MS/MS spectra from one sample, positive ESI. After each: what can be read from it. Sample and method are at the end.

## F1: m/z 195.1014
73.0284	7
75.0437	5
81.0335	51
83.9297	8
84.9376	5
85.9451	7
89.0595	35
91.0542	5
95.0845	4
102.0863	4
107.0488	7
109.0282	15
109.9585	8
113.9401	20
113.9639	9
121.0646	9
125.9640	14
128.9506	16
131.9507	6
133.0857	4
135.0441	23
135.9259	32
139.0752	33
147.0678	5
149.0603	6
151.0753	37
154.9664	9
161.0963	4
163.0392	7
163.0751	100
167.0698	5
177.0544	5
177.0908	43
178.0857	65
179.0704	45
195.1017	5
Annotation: Ion C11H15O3+, likely [M+H]+ of C11H14O3; structure open. A better scan would help confirm this. Elutes at 2.2 min.
Peak assignments: 73.0284 C3H5O2+; 75.0437 C3H7O2+; 81.0335 C5H5O+; 91.0542 C7H7+; 107.0488 C7H7O+ (loss of C4H8O2); 109.0282 C6H5O2+ (loss of C5H10O); 121.0646 C8H9O+ (loss of C3H6O2); 135.0441 C8H7O2+ (loss of C3H8O); 139.0752 C8H11O2+ (loss of C3H4O); 149.0603 C9H9O2+ (loss of C2H6O); 151.0753 C9H11O2+ (loss of C2H4O); 163.0751 C10H11O2+ (loss of CH4O); 167.0698 C9H11O3+ (loss of C2H4); 177.0908 C11H13O2+ (loss of H2O); 179.0704 C10H11O3+ (loss of CH4); 195.1017 precursor

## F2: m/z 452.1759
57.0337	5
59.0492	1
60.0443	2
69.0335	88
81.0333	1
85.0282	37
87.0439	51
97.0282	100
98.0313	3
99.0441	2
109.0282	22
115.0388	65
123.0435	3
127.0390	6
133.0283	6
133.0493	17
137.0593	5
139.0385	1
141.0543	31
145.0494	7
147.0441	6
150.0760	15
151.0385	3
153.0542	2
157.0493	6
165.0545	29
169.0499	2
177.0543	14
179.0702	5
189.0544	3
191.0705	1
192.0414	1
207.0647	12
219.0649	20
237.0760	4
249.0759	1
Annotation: [M+NH4]+ of C18H26O12; a weak lead is COc1cc(OC2OC(COC3OCC(O)(CO)C3O)C(O)C(O)C2O)ccc1O or something close to it. Elutes at 2.2 min.
Chance of each structure for C18H26O12 [M+NH4]+: COc1cc(OC2OC(COC3OCC(O)(CO)C3O)C(O)C(O)C2O)ccc1O 0.32; COc1cc(OC2OC(CO)C(O)C(O)C2OC2OCC(O)(CO)C2O)ccc1O 0.05; something else 0.63
Peak assignments: 57.0337 C3H5O+; 69.0335 C4H5O+; 85.0282 C4H5O2+; 87.0439 C4H7O2+; 97.0282 C5H5O2+; 109.0282 C6H5O2+; 115.0388 C5H7O3+; 127.0390 C6H7O3+; 133.0283 C8H5O2+; 133.0493 C5H9O4+; 137.0593 C8H9O2+; 141.0543 C7H9O3+; 145.0494 C6H9O4+; 147.0441 C9H7O2+; 150.0760 C5H12NO4+; 157.0493 C7H9O4+; 165.0545 C9H9O3+; 177.0543 C10H9O3+; 179.0702 C10H11O3+; 207.0647 C11H11O4+; 219.0649 C12H11O4+

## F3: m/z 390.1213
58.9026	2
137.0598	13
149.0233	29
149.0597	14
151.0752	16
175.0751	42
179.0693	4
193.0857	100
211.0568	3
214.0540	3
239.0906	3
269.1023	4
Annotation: Formula candidates: C16H24NO8S+ (96% of fragment height). Under C16H24NO8S+: main product ions: 269.1023 C13H17O6+, 193.0857 C11H13O3+, 175.0751 C11H11O2+, 151.0752 C9H11O2+, 149.0597 C9H9O2+, 149.0233 C8H5O3+, 137.0598 C8H9O2+. Elutes at 2.2 min.

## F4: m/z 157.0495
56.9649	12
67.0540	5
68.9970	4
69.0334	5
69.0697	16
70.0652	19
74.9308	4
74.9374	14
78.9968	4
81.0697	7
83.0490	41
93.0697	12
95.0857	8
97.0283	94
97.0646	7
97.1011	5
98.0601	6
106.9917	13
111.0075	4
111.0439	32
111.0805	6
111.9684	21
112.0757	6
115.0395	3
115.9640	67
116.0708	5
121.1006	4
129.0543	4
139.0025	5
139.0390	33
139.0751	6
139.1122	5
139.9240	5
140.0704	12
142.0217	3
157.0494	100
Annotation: Mass differences fit H2O to 139.0390, CH2O2 to 111.0439, C2H4O2 to 97.0283, C2H2O3 to 83.0490. Fragments with one fitting formula: 139.0390 C7H7O3+, 111.0439 C6H7O2+, 97.0646 C6H9O+, 97.0283 C5H5O2+, 83.0490 C5H7O+, 81.0697 C6H9+, 69.0697 C5H9+, 67.0540 C5H7+. Elutes at 2.3 min.

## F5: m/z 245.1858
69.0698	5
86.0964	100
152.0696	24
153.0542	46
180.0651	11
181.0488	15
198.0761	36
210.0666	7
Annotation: Best ion formula, uncertain: C12H25N2O3+. Some main peaks are unassigned, so the spectrum may be mixed. Elutes at 2.3 min.

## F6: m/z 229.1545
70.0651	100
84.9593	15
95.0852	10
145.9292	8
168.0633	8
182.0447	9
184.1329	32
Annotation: Best ion formula, uncertain: C11H21N2O3+. Elutes at 2.3 min.
Peak assignments: 70.0651 C4H8N+; 95.0852 C7H11+; 184.1329 C10H18NO2+ (loss of CH3NO)

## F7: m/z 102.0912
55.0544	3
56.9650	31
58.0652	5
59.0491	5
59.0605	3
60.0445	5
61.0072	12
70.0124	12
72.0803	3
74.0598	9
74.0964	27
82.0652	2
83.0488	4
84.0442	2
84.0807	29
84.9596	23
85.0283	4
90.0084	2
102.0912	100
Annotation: The ion is C5H12NO+. Likely class: Carboxylic acids and derivatives. Elutes at 2.3 min.
Peak assignments: 55.0544 C4H7+ (loss of CH5NO); 58.0652 C3H8N+ (loss of C2H4O); 59.0491 C3H7O+ (loss of C2H5N); 60.0445 C2H6NO+ (loss of C3H6); 72.0803 C4H10N+ (loss of CH2O); 74.0598 C3H8NO+ (loss of C2H4); 74.0964 C4H12N+ (loss of CO); 84.0807 C5H10N+ (loss of H2O); 102.0912 precursor

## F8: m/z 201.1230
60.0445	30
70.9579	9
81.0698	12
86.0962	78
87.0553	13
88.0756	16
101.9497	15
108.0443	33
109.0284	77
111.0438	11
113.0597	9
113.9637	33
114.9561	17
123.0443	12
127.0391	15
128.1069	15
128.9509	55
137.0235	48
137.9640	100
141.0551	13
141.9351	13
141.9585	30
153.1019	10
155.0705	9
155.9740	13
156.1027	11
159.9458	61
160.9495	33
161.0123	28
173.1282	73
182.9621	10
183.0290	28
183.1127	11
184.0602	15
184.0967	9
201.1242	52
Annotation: Best ion formula, uncertain: C9H17N2O3+. Elutes at 2.3 min.

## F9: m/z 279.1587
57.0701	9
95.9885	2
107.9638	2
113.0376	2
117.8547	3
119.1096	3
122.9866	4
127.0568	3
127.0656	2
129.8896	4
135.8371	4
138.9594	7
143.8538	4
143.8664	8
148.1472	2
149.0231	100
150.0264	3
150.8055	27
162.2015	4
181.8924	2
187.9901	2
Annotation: Ion C16H23O4+, likely [M+H]+ of C16H22O4; structure open. Elutes at 2.4 min.
Chance of each structure for C16H22O4 [M+H]+: Dibutyl phthalate, CCCCOC(=O)c1ccccc1C(=O)OCCCC 0.43; Diisobutyl phthalate, CC(C)COC(=O)c1ccccc1C(=O)OCC(C)C 0.09; MEHP, CCCCC(CC)COC(=O)c1ccccc1C(=O)O 0.04; Octyl hydrogen phthalate, CCCCCCCCOC(=O)c1ccccc1C(=O)O 0.03; something else 0.41
Peak assignments: 57.0701 C4H9+; 149.0231 C8H5O3+

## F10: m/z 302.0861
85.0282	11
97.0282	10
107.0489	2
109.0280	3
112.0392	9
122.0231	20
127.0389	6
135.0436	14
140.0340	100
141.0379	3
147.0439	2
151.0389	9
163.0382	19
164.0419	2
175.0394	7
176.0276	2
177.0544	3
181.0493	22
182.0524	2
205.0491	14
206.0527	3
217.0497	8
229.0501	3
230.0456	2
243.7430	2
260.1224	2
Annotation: Ion C12H16NO8+, likely [M+H]+ of C12H15NO8; structure open. Elutes at 2.4 min.
Chance of each structure for C12H15NO8 [M+H]+: p-Nitrophenyl-alpha-galactopyranoside, O=[N+]([O-])c1ccc(OC2OC(CO)C(O)C(O)C2O)cc1 0.10; O=[N+]([O-])c1ccccc1OC1OC(CO)C(O)C(O)C1O 0.07; something else 0.83
Peak assignments: 85.0282 C4H5O2+; 97.0282 C5H5O2+; 112.0392 C5H6NO2+; 122.0231 C6H4NO2+; 127.0389 C6H7O3+; 135.0436 C8H7O2+; 140.0340 C6H6NO3+; 151.0389 C8H7O3+; 163.0382 C9H7O3+; 175.0394 C10H7O3+; 181.0493 C9H9O4+; 205.0491 C11H9O4+ (loss of CH7NO4)

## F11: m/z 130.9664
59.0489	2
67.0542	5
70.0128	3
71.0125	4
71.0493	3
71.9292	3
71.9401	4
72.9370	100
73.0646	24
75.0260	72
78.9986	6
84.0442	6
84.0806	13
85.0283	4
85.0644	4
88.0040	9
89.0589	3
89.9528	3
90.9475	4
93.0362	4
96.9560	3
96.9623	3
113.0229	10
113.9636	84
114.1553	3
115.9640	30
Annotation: Reads as iron adduct ion (FeC2H5NO2+). Elutes at 2.4 min.

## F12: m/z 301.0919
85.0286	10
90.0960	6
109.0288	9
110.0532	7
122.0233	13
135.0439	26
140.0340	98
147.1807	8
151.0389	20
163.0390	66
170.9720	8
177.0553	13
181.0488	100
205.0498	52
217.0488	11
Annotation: Fragments with one fitting formula: 140.0340 C6H6NO3+, 109.0288 C6H5O2+, 85.0286 C4H5O2+. Formula candidates: C14H13N4O4+ (80% of fragment height). Elutes at 2.4 min.

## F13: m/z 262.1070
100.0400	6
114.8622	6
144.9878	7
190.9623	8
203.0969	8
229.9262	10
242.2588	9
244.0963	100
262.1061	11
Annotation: Tentatively 7-(diethylamino)-2-oxochromene-3-carboxylic acid, CCN(CC)c1ccc2cc(C(=O)O)c(=O)oc2c1 (C14H15NO4, [M+H]+). Elutes at 2.4 min.
Chance of each structure for C14H15NO4 [M+H]+: 7-(diethylamino)-2-oxochromene-3-carboxylic acid, CCN(CC)c1ccc2cc(C(=O)O)c(=O)oc2c1 0.57; something else 0.43
Peak assignments: 100.0400 C4H6NO2+; 244.0963 C14H14NO3+ (loss of H2O); 262.1061 precursor

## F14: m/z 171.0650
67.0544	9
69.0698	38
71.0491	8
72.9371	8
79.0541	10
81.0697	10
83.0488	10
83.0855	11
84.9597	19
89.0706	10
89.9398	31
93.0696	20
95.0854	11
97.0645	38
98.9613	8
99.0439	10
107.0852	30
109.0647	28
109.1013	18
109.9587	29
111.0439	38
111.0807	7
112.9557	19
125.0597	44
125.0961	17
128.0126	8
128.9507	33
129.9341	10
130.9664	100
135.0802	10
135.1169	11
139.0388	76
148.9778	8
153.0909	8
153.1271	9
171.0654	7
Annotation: Ion C8H11O4+, likely [M+H]+ of C8H10O4; structure open. Elutes at 2.4 min.
Peak assignments: 67.0544 C5H7+; 69.0698 C5H9+; 71.0491 C4H7O+; 79.0541 C6H7+ (loss of C2H4O4); 81.0697 C6H9+ (loss of C2H2O4); 83.0488 C5H7O+ (loss of C3H4O3); 83.0855 C6H11+ (loss of C2O4); 93.0696 C7H9+ (loss of CH2O4); 97.0645 C6H9O+ (loss of C2H2O3); 99.0439 C5H7O2+ (loss of C3H4O2); 109.0647 C7H9O+ (loss of CH2O3); 111.0439 C6H7O2+ (loss of C2H4O2); 125.0597 C7H9O2+ (loss of CH2O2); 139.0388 C7H7O3+ (loss of CH4O); 171.0654 precursor

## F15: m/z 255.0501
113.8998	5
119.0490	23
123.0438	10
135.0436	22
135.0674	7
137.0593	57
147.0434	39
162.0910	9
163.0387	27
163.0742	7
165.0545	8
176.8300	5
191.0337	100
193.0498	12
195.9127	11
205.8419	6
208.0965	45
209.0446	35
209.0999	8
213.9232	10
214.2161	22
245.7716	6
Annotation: Ion C11H11O7+, likely [M+H]+ of C11H10O7; structure open. Elutes at 2.4 min.
Peak assignments: 119.0490 C8H7O+; 123.0438 C7H7O2+; 135.0436 C8H7O2+; 137.0593 C8H9O2+; 147.0434 C9H7O2+; 163.0387 C9H7O3+ (loss of C2H4O4); 165.0545 C9H9O3+ (loss of C2H2O4); 191.0337 C10H7O4+ (loss of CH2O2 + H2O); 193.0498 C10H9O4+ (loss of CH2O3); 209.0446 C10H9O5+ (loss of CH2O2)

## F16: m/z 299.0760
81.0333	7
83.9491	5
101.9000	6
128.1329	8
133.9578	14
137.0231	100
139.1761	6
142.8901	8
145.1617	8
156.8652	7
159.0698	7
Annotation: Best ion formula, uncertain: C13H15O8+. Elutes at 2.5 min.
Peak assignments: 81.0333 C5H5O+; 137.0231 C7H5O3+

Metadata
Organisms in the study include: Aspergillaceae sp., Meruliaceae sp.
Acquired on: Q Exactive Plus
Study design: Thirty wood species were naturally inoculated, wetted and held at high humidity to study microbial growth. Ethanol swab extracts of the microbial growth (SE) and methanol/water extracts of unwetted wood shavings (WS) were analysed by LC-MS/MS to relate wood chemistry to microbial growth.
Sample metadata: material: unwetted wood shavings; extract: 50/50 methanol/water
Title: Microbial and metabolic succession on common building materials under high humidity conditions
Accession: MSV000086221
